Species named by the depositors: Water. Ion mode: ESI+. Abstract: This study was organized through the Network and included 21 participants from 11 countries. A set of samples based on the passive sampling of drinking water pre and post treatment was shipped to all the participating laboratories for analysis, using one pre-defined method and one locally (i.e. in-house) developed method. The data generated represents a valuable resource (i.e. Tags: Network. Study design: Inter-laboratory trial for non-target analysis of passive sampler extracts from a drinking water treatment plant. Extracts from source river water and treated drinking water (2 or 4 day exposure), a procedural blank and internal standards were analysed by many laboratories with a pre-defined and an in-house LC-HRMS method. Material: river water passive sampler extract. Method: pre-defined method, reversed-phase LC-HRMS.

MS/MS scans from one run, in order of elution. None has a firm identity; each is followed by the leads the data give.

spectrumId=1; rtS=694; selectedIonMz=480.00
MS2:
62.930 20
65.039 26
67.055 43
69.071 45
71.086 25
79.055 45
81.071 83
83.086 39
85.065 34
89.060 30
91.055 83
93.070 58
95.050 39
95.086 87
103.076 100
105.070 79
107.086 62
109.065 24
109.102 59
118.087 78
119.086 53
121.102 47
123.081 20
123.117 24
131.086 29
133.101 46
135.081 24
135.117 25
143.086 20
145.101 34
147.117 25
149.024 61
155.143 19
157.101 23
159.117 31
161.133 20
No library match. Formula: undetermined. Small ions: 161.133 C12H17+, 159.117 C12H15+, 157.101 C12H13+, 155.143 C10H19O+, 147.117 C11H15+, 145.101 C11H13+, 143.086 C11H11+, 135.117 C10H15+, 135.081 C9H11O+, 133.101 C10H13+, 131.086 C10H11+, 123.117 C9H15+, 123.081 C8H11O+, 121.102 C9H13+, 119.086 C9H11+, 118.087 C5H12NO2+, 107.086 C8H11+.

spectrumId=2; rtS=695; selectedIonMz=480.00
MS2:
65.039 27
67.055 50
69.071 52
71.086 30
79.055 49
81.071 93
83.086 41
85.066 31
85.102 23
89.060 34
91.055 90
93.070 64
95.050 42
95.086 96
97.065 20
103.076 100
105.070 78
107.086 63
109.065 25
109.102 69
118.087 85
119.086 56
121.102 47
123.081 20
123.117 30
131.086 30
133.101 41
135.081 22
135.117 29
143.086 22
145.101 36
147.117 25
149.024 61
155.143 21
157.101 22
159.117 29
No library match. Formula: undetermined. Small ions: 159.117 C12H15+, 157.101 C12H13+, 155.143 C10H19O+, 147.117 C11H15+, 145.101 C11H13+, 143.086 C11H11+, 135.117 C10H15+, 135.081 C9H11O+, 133.101 C10H13+, 131.086 C10H11+, 123.117 C9H15+, 123.081 C8H11O+, 121.102 C9H13+, 119.086 C9H11+, 118.087 C5H12NO2+, 109.102 C8H13+, 109.065 C7H9O+, 107.086 C8H11+.

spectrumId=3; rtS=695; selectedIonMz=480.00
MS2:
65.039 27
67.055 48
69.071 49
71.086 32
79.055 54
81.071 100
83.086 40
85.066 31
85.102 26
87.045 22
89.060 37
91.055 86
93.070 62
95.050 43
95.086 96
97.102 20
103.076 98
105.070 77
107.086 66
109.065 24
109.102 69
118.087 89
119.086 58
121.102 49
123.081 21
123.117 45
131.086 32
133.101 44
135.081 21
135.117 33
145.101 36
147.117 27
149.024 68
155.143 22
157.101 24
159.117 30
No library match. Formula: undetermined. Small ions: 159.117 C12H15+, 157.101 C12H13+, 155.143 C10H19O+, 147.117 C11H15+, 145.101 C11H13+, 135.117 C10H15+, 135.081 C9H11O+, 133.101 C10H13+, 131.086 C10H11+, 123.117 C9H15+, 123.081 C8H11O+, 121.102 C9H13+, 119.086 C9H11+, 118.087 C5H12NO2+, 109.102 C8H13+, 109.065 C7H9O+, 107.086 C8H11+, 97.102 C7H13+, 89.060 C4H9O2+.

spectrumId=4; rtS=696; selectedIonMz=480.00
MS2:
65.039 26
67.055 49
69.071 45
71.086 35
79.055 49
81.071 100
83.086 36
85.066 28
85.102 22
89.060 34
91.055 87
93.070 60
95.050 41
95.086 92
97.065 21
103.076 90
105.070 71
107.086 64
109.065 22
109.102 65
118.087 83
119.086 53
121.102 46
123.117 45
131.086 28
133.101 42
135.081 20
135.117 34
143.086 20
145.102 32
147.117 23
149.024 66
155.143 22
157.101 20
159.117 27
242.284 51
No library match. Formula: undetermined. Small ions: 159.117 C12H15+, 157.101 C12H13+, 155.143 C10H19O+, 147.117 C11H15+, 145.102 C11H13+, 143.086 C11H11+, 135.117 C10H15+, 135.081 C9H11O+, 133.101 C10H13+, 131.086 C10H11+, 123.117 C9H15+, 121.102 C9H13+, 119.086 C9H11+, 118.087 C5H12NO2+, 107.086 C8H11+.

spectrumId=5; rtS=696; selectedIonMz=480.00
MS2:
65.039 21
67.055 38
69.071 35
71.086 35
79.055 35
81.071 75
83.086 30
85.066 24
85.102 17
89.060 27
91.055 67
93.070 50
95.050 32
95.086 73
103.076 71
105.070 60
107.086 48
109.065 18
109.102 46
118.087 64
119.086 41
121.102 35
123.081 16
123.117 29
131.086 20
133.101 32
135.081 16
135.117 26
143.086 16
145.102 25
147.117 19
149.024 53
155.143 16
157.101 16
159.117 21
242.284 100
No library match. Formula: undetermined. Small ions: 159.117 C12H15+, 157.101 C12H13+, 155.143 C10H19O+, 147.117 C11H15+, 145.102 C11H13+, 143.086 C11H11+, 135.117 C10H15+, 135.081 C9H11O+, 133.101 C10H13+, 131.086 C10H11+, 123.117 C9H15+, 123.081 C8H11O+, 121.102 C9H13+, 119.086 C9H11+, 118.087 C5H12NO2+, 107.086 C8H11+.

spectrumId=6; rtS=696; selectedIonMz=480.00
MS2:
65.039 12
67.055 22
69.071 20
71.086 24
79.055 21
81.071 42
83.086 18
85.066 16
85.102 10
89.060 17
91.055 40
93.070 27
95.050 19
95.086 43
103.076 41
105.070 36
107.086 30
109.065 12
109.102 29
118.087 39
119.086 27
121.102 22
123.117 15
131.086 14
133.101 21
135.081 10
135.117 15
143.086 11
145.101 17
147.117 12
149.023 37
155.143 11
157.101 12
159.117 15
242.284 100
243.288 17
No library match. Formula: undetermined. Small ions: 159.117 C12H15+, 157.101 C12H13+, 155.143 C10H19O+, 147.117 C11H15+, 145.101 C11H13+, 143.086 C11H11+, 135.117 C10H15+, 135.081 C9H11O+, 133.101 C10H13+, 131.086 C10H11+, 123.117 C9H15+, 121.102 C9H13+, 119.086 C9H11+, 118.087 C5H12NO2+, 109.102 C8H13+, 109.065 C7H9O+, 107.086 C8H11+.

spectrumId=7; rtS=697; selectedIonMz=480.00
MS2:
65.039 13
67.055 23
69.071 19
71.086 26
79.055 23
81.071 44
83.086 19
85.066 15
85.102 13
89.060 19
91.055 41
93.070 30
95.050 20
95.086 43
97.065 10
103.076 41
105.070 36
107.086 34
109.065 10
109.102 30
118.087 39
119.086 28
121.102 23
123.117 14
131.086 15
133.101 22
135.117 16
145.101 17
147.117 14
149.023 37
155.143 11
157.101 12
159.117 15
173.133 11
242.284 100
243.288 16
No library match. Formula: undetermined. Small ions: 173.133 C13H17+, 159.117 C12H15+, 157.101 C12H13+, 155.143 C10H19O+, 147.117 C11H15+, 145.101 C11H13+, 135.117 C10H15+, 133.101 C10H13+, 131.086 C10H11+, 123.117 C9H15+, 121.102 C9H13+, 119.086 C9H11+, 118.087 C5H12NO2+, 109.102 C8H13+, 109.065 C7H9O+, 107.086 C8H11+, 91.055 C7H7+.

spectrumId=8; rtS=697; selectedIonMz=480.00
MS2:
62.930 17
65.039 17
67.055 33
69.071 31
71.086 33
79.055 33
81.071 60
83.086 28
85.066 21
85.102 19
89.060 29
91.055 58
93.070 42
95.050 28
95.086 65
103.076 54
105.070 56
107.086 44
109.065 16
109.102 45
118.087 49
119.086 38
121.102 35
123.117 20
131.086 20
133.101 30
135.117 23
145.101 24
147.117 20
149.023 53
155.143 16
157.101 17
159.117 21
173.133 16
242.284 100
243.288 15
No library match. Formula: undetermined. Small ions: 173.133 C13H17+, 159.117 C12H15+, 157.101 C12H13+, 155.143 C10H19O+, 147.117 C11H15+, 145.101 C11H13+, 135.117 C10H15+, 133.101 C10H13+, 131.086 C10H11+, 123.117 C9H15+, 121.102 C9H13+, 119.086 C9H11+, 118.087 C5H12NO2+, 109.102 C8H13+, 107.086 C8H11+.
